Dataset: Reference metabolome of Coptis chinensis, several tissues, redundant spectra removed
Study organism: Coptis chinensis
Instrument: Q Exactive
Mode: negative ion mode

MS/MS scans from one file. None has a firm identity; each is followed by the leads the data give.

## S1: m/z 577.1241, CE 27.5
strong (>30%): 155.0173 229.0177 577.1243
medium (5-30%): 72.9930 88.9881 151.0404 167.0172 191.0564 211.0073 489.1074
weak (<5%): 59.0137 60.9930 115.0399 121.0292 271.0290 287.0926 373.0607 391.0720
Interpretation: Tentative formulas, best first: C23H29O15S- (score 0.67, explains 100%). The first would be C23H30O15S as [M-H]-. If C23H29O15S-: fragments: 489.1074 C20H25O12S-, 229.0177 C9H9O5S-, 211.0073 C9H7O4S-, 191.0564 C7H11O6-, 167.0172 C8H7O2S-, 155.0173 C7H7O2S-, 151.0404 C8H7O3-, 88.9881 C2HO4-, 72.9930 C2HO3-.

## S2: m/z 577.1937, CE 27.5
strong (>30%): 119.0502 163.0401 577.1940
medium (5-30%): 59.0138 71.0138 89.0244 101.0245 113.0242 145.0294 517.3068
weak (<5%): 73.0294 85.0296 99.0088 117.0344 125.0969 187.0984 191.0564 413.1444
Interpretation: [M-H]- of C28H34O13; a weak lead is O=C(C=Cc1ccc(O)cc1)OCC1(O)COC(OC2C(OCCc3ccc(O)cc3)OC(CO)C(O)C2O)C1O or something close to it. Class: Cinnamic acids and derivatives. Estimated probability 0.51.
Peak assignments: m/z 59.0138 C2H3O2-; m/z 71.0138 C3H3O2-; m/z 89.0244 C3H5O3-; m/z 101.0245 C4H5O3-; m/z 113.0242 C5H5O3-; m/z 119.0502 C8H7O-; m/z 145.0294 C9H5O2-; m/z 163.0401 C9H7O3-; m/z 577.1940 precursor

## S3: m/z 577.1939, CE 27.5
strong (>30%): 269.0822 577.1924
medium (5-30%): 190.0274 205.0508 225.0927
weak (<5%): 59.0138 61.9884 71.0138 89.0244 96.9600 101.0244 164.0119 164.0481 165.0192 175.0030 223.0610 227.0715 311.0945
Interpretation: C28H33O13-; most likely C28H34O13 as [M-H]-. No structure assigned. Estimated probability 0.72.
Candidates for C28H34O13 [M-H]-, with the chance of each: Cc1ccc(C2CC(=O)c3c(O)cc(OC4OC(COC5OC(C)C(O)C(O)C5O)C(O)C(O)C4O)cc3O2)cc1: 14%; Cc1ccc(C2CC(=O)c3c(O)cc(OC4OC(CO)C(O)C(O)C4OC4OC(C)C(O)C(O)C4O)cc3O2)cc1: 6%; not listed: 80%
Peak assignments: m/z 165.0192 C8H5O4-; m/z 190.0274 C10H6O4-•; m/z 205.0508 C11H9O4-; m/z 225.0927 C15H13O2-; m/z 269.0822 C16H13O4-; m/z 577.1924 precursor

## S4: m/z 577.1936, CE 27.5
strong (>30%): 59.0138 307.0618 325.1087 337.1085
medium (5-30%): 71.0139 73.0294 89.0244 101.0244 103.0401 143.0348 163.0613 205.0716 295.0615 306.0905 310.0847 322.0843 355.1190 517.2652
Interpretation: C28H33O13-; most likely C26H30O11 as [M+CH3COO]-. No structure assigned. Estimated probability 0.83.
Candidates for C26H30O11 [M+CH3COO]-, with the chance of each: COc1cc(C2Oc3c(OC)cc(C=CC=O)cc3C2COC2OC(CO)C(O)C(O)C2O)ccc1O: 11%; not listed: 89%
Peak assignments: m/z 59.0138 C2H3O2-; m/z 71.0139 C3H3O2-; m/z 73.0294 C3H5O2-; m/z 89.0244 C3H5O3-; m/z 101.0244 C4H5O3-; m/z 103.0401 C4H7O3-; m/z 143.0348 C6H7O4-; m/z 163.0613 C6H11O5-; m/z 205.0716 C8H13O6-; m/z 295.0615 C17H11O5-; m/z 306.0905 C19H14O4-•; m/z 307.0618 C18H11O5-; m/z 310.0847 C18H14O5-•; m/z 322.0843 C19H14O5-•; m/z 325.1087 C19H17O5-; m/z 337.1085 C20H17O5-; m/z 355.1190 C20H19O6-

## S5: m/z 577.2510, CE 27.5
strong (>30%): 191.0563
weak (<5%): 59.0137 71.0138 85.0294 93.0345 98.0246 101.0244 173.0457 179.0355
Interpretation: Tentative composition C26H41O14-. Estimated probability 0.77.
Peak assignments: m/z 85.0294 C4H5O2-; m/z 191.0563 C7H11O6-

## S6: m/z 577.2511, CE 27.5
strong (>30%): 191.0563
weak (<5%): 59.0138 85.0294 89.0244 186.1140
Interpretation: Tentative composition C26H41O14-. Estimated probability 0.77.
Peak assignments: m/z 59.0138 C2H3O2-; m/z 191.0563 C7H11O6-

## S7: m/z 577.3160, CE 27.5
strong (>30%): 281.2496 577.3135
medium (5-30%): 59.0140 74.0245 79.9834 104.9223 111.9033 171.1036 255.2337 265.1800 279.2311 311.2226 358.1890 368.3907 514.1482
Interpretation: Small ions: 74.0245 C2H4NO2-, 59.0140 C2H3O2-.

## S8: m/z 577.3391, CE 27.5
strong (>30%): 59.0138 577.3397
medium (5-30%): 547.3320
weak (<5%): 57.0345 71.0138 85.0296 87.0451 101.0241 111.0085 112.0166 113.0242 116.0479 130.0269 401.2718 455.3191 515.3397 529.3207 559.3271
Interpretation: C32H49O9-; most likely C32H50O9 as [M-H]-. No structure assigned. Estimated probability 0.74.
Peak assignments: m/z 59.0138 C2H3O2-; m/z 71.0138 C3H3O2-; m/z 85.0296 C4H5O2-; m/z 101.0241 C4H5O3-; m/z 113.0242 C5H5O3-; m/z 577.3397 precursor

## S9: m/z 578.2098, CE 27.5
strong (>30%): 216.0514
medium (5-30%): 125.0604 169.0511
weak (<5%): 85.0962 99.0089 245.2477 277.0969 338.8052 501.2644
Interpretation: Tentative formulas, best first: C24H36NO15- (score 0.83, explains 78%). If C24H36NO15-: main product ions: 216.0514 C8H10NO6-, 169.0511 C8H9O4-, 125.0604 C7H9O2-.

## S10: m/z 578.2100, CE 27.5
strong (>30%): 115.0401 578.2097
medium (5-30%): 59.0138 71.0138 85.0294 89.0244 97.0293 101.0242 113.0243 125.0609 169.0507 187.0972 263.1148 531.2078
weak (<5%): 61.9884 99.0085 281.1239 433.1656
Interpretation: Tentative formulas, best first: C24H36NO15- (score 0.84, explains 97%). If C24H36NO15-: fragment formulas: 281.1239 C11H21O8-, 263.1148 C11H19O7-, 187.0972 C9H15O4-, 169.0507 C8H9O4-, 125.0609 C7H9O2-, 115.0401 C5H7O3-, 113.0243 C5H5O3-, 101.0242 C4H5O3-, 99.0085 C4H3O3-, 97.0293 C5H5O2-, 89.0244 C3H5O3-, 85.0294 C4H5O2-, 71.0138 C3H3O2-, 59.0138 C2H3O2-.

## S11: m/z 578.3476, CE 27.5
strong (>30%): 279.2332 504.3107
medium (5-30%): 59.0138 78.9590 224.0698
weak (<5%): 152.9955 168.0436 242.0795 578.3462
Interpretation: A weak lead: LPC 18:2, C26H50NO7P, [M+CH3COO]-. Estimated probability 0.50.
Peak assignments: m/z 59.0138 C2H3O2-; m/z 78.9590 O3P-; m/z 224.0698 C7H15NO5P-; m/z 279.2332 C18H31O2-; m/z 504.3107 C25H47NO7P-; m/z 578.3462 precursor

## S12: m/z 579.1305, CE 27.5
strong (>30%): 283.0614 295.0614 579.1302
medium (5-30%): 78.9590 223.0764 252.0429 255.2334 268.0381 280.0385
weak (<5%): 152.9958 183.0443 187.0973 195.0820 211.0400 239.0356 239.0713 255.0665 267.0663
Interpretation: Tentative composition C33H23O10-. Estimated probability 0.63.
Peak assignments: m/z 195.0820 C14H11O-; m/z 223.0764 C15H11O2-; m/z 239.0713 C15H11O3-; m/z 252.0429 C15H8O4-•; m/z 267.0663 C16H11O4-; m/z 268.0381 C15H8O5-•; m/z 283.0614 C16H11O5-; m/z 295.0614 C17H11O5-; m/z 579.1302 precursor

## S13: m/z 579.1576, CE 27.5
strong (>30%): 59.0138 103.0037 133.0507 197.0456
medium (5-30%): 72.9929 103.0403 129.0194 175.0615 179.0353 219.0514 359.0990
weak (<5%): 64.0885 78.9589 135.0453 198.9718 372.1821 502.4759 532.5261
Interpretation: Tentative formulas, best first: C23H31O17- (score 0.84, explains 86%). The first would be C23H32O17 as [M-H]-. If C23H31O17-: fragment formulas: 359.0990 C15H19O10-, 219.0514 C8H11O7-, 197.0456 C9H9O5-, 179.0353 C9H7O4-, 175.0615 C7H11O5-, 133.0507 C5H9O4-, 129.0194 C5H5O4-, 103.0403 C4H7O3-, 103.0037 C3H3O4-, 72.9929 C2HO3-, 59.0138 C2H3O2-.

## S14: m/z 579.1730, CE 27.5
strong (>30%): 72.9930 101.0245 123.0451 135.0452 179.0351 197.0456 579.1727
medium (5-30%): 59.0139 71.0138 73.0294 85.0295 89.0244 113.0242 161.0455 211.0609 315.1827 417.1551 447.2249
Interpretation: Tentative composition C27H31O14-. Estimated probability 0.78.
Peak assignments: m/z 59.0139 C2H3O2-; m/z 71.0138 C3H3O2-; m/z 72.9930 C2HO3-; m/z 73.0294 C3H5O2-; m/z 85.0295 C4H5O2-; m/z 89.0244 C3H5O3-; m/z 101.0245 C4H5O3-; m/z 113.0242 C5H5O3-; m/z 123.0451 C7H7O2-; m/z 135.0452 C8H7O2-; m/z 161.0455 C6H9O5-; m/z 179.0351 C9H7O4-; m/z 197.0456 C9H9O5-; m/z 211.0609 C10H11O5-; m/z 417.1551 C22H25O8-; m/z 579.1727 precursor

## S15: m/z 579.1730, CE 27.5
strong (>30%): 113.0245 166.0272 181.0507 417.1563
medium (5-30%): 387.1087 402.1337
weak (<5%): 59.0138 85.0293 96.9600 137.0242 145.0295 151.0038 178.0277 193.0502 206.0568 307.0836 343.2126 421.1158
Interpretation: Tentative formulas, best first: C27H31O14- (score 0.89, explains 94%). The first would be C27H32O14 as [M-H]-. If C27H31O14-: fragment formulas: 421.1158 C20H21O10-, 417.1563 C22H25O8-, 387.1087 C20H19O8-, 181.0507 C9H9O4-, 113.0245 C5H5O3-, 85.0293 C4H5O2-.

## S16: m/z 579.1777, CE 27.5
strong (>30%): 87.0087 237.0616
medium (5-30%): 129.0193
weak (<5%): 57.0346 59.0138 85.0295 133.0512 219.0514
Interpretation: Tentative composition C20H35O19-. Estimated probability 0.58.
Peak assignments: m/z 87.0087 C3H3O3-; m/z 129.0193 C5H5O4-; m/z 237.0616 C8H13O8-

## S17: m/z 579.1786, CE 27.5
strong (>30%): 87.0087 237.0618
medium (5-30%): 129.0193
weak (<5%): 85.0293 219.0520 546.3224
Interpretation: Tentative composition C20H35O19-. Estimated probability 0.58.
Peak assignments: m/z 87.0087 C3H3O3-; m/z 129.0193 C5H5O4-; m/z 237.0618 C8H13O8-

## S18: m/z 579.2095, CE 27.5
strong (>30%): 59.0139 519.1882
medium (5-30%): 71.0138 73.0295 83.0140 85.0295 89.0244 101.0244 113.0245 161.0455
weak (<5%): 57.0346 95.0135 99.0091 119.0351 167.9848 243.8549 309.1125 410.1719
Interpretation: Tentative composition C28H35O13-. Estimated probability 0.81.
Peak assignments: m/z 59.0139 C2H3O2-; m/z 71.0138 C3H3O2-; m/z 73.0295 C3H5O2-; m/z 83.0140 C4H3O2-; m/z 85.0295 C4H5O2-; m/z 89.0244 C3H5O3-; m/z 101.0244 C4H5O3-; m/z 113.0245 C5H5O3-; m/z 161.0455 C6H9O5-; m/z 519.1882 C26H31O11-

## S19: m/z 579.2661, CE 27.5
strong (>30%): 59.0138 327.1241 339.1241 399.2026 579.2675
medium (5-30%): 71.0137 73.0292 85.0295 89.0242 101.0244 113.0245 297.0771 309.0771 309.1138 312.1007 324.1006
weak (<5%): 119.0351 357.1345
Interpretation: Losses from the precursor: C6H12O6 to 399.2026. Small ions: 113.0245 C5H5O3-, 101.0244 C4H5O3-, 89.0242 C3H5O3-, 85.0295 C4H5O2-, 73.0292 C3H5O2-, 71.0137 C3H3O2-, 59.0138 C2H3O2-.

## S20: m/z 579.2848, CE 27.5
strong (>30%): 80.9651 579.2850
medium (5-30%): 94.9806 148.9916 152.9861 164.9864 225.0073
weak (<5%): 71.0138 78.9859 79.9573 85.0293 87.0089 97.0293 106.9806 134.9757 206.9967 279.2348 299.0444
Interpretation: Probably SQMG 18:2, C27H48O11S, as [M-H]-. Estimated probability 0.85.
Peak assignments: m/z 71.0138 C3H3O2-; m/z 78.9859 CH3O2S-; m/z 80.9651 HO3S-; m/z 85.0293 C4H5O2-; m/z 94.9806 CH3O3S-; m/z 97.0293 C5H5O2-; m/z 106.9806 C2H3O3S-; m/z 134.9757 C3H3O4S-; m/z 148.9916 C4H5O4S-; m/z 152.9861 C3H5O5S-; m/z 164.9864 C4H5O5S-; m/z 206.9967 C6H7O6S-; m/z 225.0073 C6H9O7S-; m/z 299.0444 C9H15O9S-; m/z 579.2850 precursor

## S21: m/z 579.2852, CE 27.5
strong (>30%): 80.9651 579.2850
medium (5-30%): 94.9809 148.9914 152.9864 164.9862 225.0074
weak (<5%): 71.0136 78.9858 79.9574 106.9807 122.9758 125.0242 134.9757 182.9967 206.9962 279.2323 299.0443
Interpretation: Probably SQMG 18:2, C27H48O11S, as [M-H]-. Estimated probability 0.84.
Peak assignments: m/z 71.0136 C3H3O2-; m/z 78.9858 CH3O2S-; m/z 80.9651 HO3S-; m/z 94.9809 CH3O3S-; m/z 106.9807 C2H3O3S-; m/z 122.9758 C2H3O4S-; m/z 125.0242 C6H5O3-; m/z 134.9757 C3H3O4S-; m/z 148.9914 C4H5O4S-; m/z 152.9864 C3H5O5S-; m/z 164.9862 C4H5O5S-; m/z 182.9967 C4H7O6S-; m/z 206.9962 C6H7O6S-; m/z 225.0074 C6H9O7S-; m/z 279.2323 C18H31O2-; m/z 299.0443 C9H15O9S-; m/z 579.2850 precursor

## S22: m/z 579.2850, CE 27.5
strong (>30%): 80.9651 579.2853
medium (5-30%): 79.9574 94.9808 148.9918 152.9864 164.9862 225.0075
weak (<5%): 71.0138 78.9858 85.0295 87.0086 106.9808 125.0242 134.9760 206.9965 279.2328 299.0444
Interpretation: Probably SQMG 18:2, C27H48O11S, as [M-H]-. Estimated probability 0.85.
Peak assignments: m/z 71.0138 C3H3O2-; m/z 78.9858 CH3O2S-; m/z 80.9651 HO3S-; m/z 94.9808 CH3O3S-; m/z 106.9808 C2H3O3S-; m/z 125.0242 C6H5O3-; m/z 134.9760 C3H3O4S-; m/z 148.9918 C4H5O4S-; m/z 152.9864 C3H5O5S-; m/z 164.9862 C4H5O5S-; m/z 206.9965 C6H7O6S-; m/z 225.0075 C6H9O7S-; m/z 279.2328 C18H31O2-; m/z 299.0444 C9H15O9S-; m/z 579.2853 precursor

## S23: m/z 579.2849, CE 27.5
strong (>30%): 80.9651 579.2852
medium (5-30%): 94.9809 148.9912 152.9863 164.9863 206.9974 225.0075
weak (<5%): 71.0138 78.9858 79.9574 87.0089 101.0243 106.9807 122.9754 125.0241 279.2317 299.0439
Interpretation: Probably SQMG 18:2, C27H48O11S, as [M-H]-. Estimated probability 0.85.
Peak assignments: m/z 71.0138 C3H3O2-; m/z 78.9858 CH3O2S-; m/z 80.9651 HO3S-; m/z 87.0089 C3H3O3-; m/z 94.9809 CH3O3S-; m/z 101.0243 C4H5O3-; m/z 106.9807 C2H3O3S-; m/z 122.9754 C2H3O4S-; m/z 125.0241 C6H5O3-; m/z 148.9912 C4H5O4S-; m/z 152.9863 C3H5O5S-; m/z 164.9863 C4H5O5S-; m/z 206.9974 C6H7O6S-; m/z 225.0075 C6H9O7S-; m/z 299.0439 C9H15O9S-; m/z 579.2852 precursor

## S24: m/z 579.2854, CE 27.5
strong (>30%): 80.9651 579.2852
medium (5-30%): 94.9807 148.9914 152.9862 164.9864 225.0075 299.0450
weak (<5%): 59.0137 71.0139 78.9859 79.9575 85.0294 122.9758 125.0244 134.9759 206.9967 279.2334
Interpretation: Probably SQMG 18:2, C27H48O11S, as [M-H]-. Estimated probability 0.85.
Peak assignments: m/z 59.0137 C2H3O2-; m/z 71.0139 C3H3O2-; m/z 78.9859 CH3O2S-; m/z 80.9651 HO3S-; m/z 85.0294 C4H5O2-; m/z 94.9807 CH3O3S-; m/z 122.9758 C2H3O4S-; m/z 125.0244 C6H5O3-; m/z 134.9759 C3H3O4S-; m/z 148.9914 C4H5O4S-; m/z 152.9862 C3H5O5S-; m/z 164.9864 C4H5O5S-; m/z 206.9967 C6H7O6S-; m/z 225.0075 C6H9O7S-; m/z 279.2334 C18H31O2-; m/z 299.0450 C9H15O9S-; m/z 579.2852 precursor

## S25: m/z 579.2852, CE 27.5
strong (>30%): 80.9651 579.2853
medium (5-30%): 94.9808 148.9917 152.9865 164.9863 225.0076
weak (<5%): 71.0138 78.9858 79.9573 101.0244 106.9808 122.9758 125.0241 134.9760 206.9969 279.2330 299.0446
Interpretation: Probably SQMG 18:2, C27H48O11S, as [M-H]-. Estimated probability 0.85.
Peak assignments: m/z 71.0138 C3H3O2-; m/z 78.9858 CH3O2S-; m/z 80.9651 HO3S-; m/z 94.9808 CH3O3S-; m/z 101.0244 C4H5O3-; m/z 106.9808 C2H3O3S-; m/z 122.9758 C2H3O4S-; m/z 125.0241 C6H5O3-; m/z 134.9760 C3H3O4S-; m/z 148.9917 C4H5O4S-; m/z 152.9865 C3H5O5S-; m/z 164.9863 C4H5O5S-; m/z 206.9969 C6H7O6S-; m/z 225.0076 C6H9O7S-; m/z 279.2330 C18H31O2-; m/z 299.0446 C9H15O9S-; m/z 579.2853 precursor
